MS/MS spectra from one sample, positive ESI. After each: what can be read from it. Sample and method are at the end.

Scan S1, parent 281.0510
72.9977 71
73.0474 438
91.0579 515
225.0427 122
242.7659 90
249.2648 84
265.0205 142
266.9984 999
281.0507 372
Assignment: Reads as siloxane background ion. RT = 4.9 min

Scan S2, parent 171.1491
55.0550 114 <C4H7+>
72.0450 886 <C3H6NO+ (C6H13N lost)>
83.0861 251 <C6H11+ (C3H8N2O lost)>
89.0714 999 <C3H9N2O+ (C6H10 lost)>
100.1124 194 <C6H14N+ (C3H5NO lost)>
171.1492 828 <C9H19N2O+ precursor>
Assignment: Likely formula C9H18N2O ([M+H]+, ion C9H19N2O+). RT = 4.9 min.
Candidates for C9H18N2O [M+H]+, with the chance of each: 3-Cyclohexyl-1,1-dimethylurea, CN(C)C(=O)NC1CCCCC1 (0.28) | something else (0.72)

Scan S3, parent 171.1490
55.0549 117 <C4H7+>
72.0450 999 <C3H6NO+ (C6H13N lost)>
83.0861 309 <C6H11+ (C3H8N2O lost)>
89.0714 979 <C3H9N2O+ (C6H10 lost)>
100.1124 191 <C6H14N+ (C3H5NO lost)>
171.1492 940 <C9H19N2O+ precursor>
Assignment: Likely formula C9H18N2O ([M+H]+, ion C9H19N2O+). RT = 5.0 min.
Candidates for C9H18N2O [M+H]+, with the chance of each: 3-Cyclohexyl-1,1-dimethylurea, CN(C)C(=O)NC1CCCCC1 (0.28) | something else (0.72)

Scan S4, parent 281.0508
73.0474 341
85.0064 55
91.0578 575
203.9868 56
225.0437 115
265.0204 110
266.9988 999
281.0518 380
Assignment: Reads as siloxane background ion. RT = 5.0 min

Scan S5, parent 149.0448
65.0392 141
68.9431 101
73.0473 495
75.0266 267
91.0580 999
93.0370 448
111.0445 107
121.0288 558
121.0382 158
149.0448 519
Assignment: By mass alone: 111.0445 C6H7O2+. RT = 5.0 min

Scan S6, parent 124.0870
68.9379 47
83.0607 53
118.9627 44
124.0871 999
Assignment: The ion is C6H10N3+. RT = 5.0 min

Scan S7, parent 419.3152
57.0706 464 <C4H9+>
71.0862 999 <C5H11+>
83.9310 37
85.1016 528 <C6H13+>
103.9508 37
149.0234 780 <C8H5O3+>
253.8176 39
Assignment: Likely formula C26H42O4 ([M+H]+, ion C26H43O4+). Likely class: Benzene and substituted derivatives. RT = 5.0 min.
Candidates for C26H42O4 [M+H]+, with the chance of each: Diisononyl phthalate, CC(C)CCCCCCOC(=O)c1ccccc1C(=O)OCCCCCCC(C)C (0.30) | Bis(3,5,5-trimethylhexyl) phthalate, CC(CCOC(=O)c1ccccc1C(=O)OCCC(C)CC(C)(C)C)CC(C)(C)C (0.05) | bis(2,4-dimethylheptyl) benzene-1,2-dicarboxylate, CCCC(C)CC(C)COC(=O)c1ccccc1C(=O)OCC(C)CC(C)CCC (0.03) | something else (0.62)

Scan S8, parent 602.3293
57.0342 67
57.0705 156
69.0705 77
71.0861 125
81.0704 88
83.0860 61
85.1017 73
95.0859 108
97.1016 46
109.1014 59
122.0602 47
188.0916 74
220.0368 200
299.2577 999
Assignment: By mass alone: 109.1014 C8H13+, 95.0859 C7H11+, 85.1017 C6H13+, 83.0860 C6H11+, 81.0704 C6H9+, 71.0861 C5H11+, 69.0705 C5H9+. RT = 5.0 min

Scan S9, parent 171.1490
55.0550 109 <C4H7+>
72.0450 882 <C3H6NO+ (C6H13N lost)>
83.0861 233 <C6H11+ (C3H8N2O lost)>
89.0714 999 <C3H9N2O+ (C6H10 lost)>
100.1125 175 <C6H14N+ (C3H5NO lost)>
148.9775 24
171.1492 806 <C9H19N2O+ precursor>
Assignment: Likely formula C9H18N2O ([M+H]+, ion C9H19N2O+). RT = 5.1 min.
Candidates for C9H18N2O [M+H]+, with the chance of each: 3-Cyclohexyl-1,1-dimethylurea, CN(C)C(=O)NC1CCCCC1 (0.28) | something else (0.72)

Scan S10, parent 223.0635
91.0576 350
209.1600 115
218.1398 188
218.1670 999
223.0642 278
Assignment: Reads as metal adduct ion. A better scan would help confirm this. RT = 5.1 min

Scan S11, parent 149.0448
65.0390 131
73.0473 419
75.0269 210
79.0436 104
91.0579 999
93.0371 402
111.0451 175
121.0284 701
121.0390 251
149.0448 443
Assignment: No annotation. RT = 5.1 min

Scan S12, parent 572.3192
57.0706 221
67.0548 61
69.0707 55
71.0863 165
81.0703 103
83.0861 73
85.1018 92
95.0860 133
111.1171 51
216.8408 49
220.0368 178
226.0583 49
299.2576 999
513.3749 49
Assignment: By mass alone: 111.1171 C8H15+, 95.0860 C7H11+, 85.1018 C6H13+, 83.0861 C6H11+, 81.0703 C6H9+, 67.0548 C5H7+. RT = 5.1 min

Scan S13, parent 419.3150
50.0446 38
57.0705 551 <C4H9+>
71.0861 999 <C5H11+>
75.0508 34
85.1016 460 <C6H13+>
149.0234 827 <C8H5O3+>
218.7456 69
Assignment: Likely formula C26H42O4 ([M+H]+, ion C26H43O4+). Likely class: Benzene and substituted derivatives. RT = 5.2 min.
Candidates for C26H42O4 [M+H]+, with the chance of each: Diisononyl phthalate, CC(C)CCCCCCOC(=O)c1ccccc1C(=O)OCCCCCCC(C)C (0.30) | Bis(3,5,5-trimethylhexyl) phthalate, CC(CCOC(=O)c1ccccc1C(=O)OCCC(C)CC(C)(C)C)CC(C)(C)C (0.05) | bis(2,4-dimethylheptyl) benzene-1,2-dicarboxylate, CCCC(C)CC(C)COC(=O)c1ccccc1C(=O)OCC(C)CC(C)CCC (0.03) | something else (0.62)

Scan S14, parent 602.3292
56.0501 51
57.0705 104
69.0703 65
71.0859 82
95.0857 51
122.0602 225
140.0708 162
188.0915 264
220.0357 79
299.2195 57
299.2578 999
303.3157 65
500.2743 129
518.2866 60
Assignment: By mass alone: 140.0708 C7H10NO2+, 122.0602 C7H8NO+, 95.0857 C7H11+, 71.0859 C5H11+, 69.0703 C5H9+, 57.0705 C4H9+, 56.0501 C3H6N+. RT = 5.2 min

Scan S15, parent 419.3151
55.9661 33
57.0705 501 <C4H9+>
71.0861 999 <C5H11+>
85.1018 533 <C6H13+>
149.0233 883 <C8H5O3+>
Assignment: Likely formula C26H42O4 ([M+H]+, ion C26H43O4+). Likely class: Benzene and substituted derivatives. RT = 5.3 min.
Candidates for C26H42O4 [M+H]+, with the chance of each: Diisononyl phthalate, CC(C)CCCCCCOC(=O)c1ccccc1C(=O)OCCCCCCC(C)C (0.30) | Bis(3,5,5-trimethylhexyl) phthalate, CC(CCOC(=O)c1ccccc1C(=O)OCCC(C)CC(C)(C)C)CC(C)(C)C (0.05) | bis(2,4-dimethylheptyl) benzene-1,2-dicarboxylate, CCCC(C)CC(C)COC(=O)c1ccccc1C(=O)OCC(C)CC(C)CCC (0.03) | something else (0.62)

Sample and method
Organisms in the study include: Botrytis cinerea, Bacillus subtilis
Acquired on: Q Exactive HF
Sample: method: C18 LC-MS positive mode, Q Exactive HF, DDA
Study: Botrytis-Bacillus - Interaction
Tags: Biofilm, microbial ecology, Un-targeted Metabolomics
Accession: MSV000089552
